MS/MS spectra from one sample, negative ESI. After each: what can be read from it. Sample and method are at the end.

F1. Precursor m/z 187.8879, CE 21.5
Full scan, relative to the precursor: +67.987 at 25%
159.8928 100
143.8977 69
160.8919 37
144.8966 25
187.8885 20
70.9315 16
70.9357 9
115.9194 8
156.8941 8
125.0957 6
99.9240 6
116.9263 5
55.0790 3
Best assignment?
Reads as inorganic or metal-containing ion. Estimated probability 0.80. Retention time: 27.1 min.

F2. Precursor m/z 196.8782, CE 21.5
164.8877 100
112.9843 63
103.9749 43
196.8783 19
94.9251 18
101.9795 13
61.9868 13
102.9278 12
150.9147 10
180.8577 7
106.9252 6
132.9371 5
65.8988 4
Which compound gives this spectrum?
Reads as inorganic or metal-containing ion. Estimated probability 0.80. The spectrum may be mixed. Retention time: 27.1 min.

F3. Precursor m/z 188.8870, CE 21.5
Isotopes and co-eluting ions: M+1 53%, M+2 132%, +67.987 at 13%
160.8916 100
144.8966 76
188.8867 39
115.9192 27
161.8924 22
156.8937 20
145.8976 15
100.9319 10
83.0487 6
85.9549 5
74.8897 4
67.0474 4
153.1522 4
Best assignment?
Reads as inorganic or metal-containing ion. Estimated probability 0.80. Retention time: 27.1 min.

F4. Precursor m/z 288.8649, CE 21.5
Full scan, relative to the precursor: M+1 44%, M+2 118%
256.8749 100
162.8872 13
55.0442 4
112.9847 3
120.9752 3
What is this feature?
Reads as inorganic or metal-containing ion. A better scan would help confirm this. Estimated probability 0.78. Retention time: 27.1 min.

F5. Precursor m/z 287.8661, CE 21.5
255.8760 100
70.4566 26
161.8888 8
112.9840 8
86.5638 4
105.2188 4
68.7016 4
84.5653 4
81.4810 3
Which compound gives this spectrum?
Reads as inorganic or metal-containing ion. A better scan would help confirm this. Estimated probability 0.78. Retention time: 27.1 min.

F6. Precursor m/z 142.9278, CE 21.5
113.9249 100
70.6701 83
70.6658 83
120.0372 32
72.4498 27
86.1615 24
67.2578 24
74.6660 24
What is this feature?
Reads as inorganic or metal-containing ion. A better scan would help confirm this. Estimated probability 0.78. The spectrum may be mixed. Retention time: 27.1 min.

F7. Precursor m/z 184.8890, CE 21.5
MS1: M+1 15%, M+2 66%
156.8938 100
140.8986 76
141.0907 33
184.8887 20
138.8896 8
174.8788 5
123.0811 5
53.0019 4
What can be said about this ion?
Mass differences fit CO to 156.8938, CO2 to 140.8986. Retention time: 27.1 min.

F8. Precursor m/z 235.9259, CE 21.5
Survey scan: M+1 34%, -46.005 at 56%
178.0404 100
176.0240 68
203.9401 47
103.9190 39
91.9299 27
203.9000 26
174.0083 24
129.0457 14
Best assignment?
Reads as inorganic or metal-containing ion. A better scan would help confirm this. Estimated probability 0.78. Retention time: 27.1 min.

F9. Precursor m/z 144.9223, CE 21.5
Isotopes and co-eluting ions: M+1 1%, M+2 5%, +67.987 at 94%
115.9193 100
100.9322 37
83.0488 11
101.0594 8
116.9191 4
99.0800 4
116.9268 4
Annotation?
Reads as inorganic or metal-containing ion. Estimated probability 0.80. Retention time: 27.1 min.

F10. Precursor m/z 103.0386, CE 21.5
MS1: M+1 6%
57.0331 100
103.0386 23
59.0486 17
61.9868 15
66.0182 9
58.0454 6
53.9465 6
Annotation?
Mass differences fit CO2 to 59.0486, CH2O2 to 57.0331. Retention time: 27.1 min.

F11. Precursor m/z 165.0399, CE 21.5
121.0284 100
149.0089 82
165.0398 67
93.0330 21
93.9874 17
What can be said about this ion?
Best ion formula, uncertain: C5H9O6-. A better scan would help confirm this. The spectrum may be mixed. Retention time: 27.1 min.

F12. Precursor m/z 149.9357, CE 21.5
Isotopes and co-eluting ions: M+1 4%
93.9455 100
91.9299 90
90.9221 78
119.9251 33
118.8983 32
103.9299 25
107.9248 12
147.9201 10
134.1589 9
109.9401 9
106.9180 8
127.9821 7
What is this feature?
Reads as inorganic or metal-containing ion. Estimated probability 0.80. Retention time: 27.1 min.

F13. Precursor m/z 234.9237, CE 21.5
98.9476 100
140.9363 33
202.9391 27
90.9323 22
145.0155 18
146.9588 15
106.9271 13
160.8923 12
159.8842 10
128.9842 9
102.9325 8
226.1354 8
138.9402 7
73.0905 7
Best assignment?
Reads as inorganic or metal-containing ion. Estimated probability 0.80. Retention time: 27.2 min.

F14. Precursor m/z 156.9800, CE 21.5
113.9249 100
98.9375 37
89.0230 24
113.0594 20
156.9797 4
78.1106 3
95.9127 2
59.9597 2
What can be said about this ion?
Reads as inorganic or metal-containing ion. Estimated probability 0.80. Retention time: 27.2 min.

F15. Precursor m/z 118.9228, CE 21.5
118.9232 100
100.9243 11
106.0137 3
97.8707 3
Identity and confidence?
Reads as inorganic or metal-containing ion. A better scan would help confirm this. Estimated probability 0.78. The spectrum may be mixed. Retention time: 27.2 min.

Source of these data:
Sample origin: Solanum lycopersicum
Mass spectrometer: Thermo Q Exactive Plus Orbitrap
Study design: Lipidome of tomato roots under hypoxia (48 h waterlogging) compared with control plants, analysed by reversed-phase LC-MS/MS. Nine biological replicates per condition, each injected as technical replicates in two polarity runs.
Sample: material: roots; strain: Moneymaker; extract: isopropanol/chloroform/methanol lipid extraction; treatment: hypoxia (48 h waterlogging); method: C30 reversed phase, negative mode
Project: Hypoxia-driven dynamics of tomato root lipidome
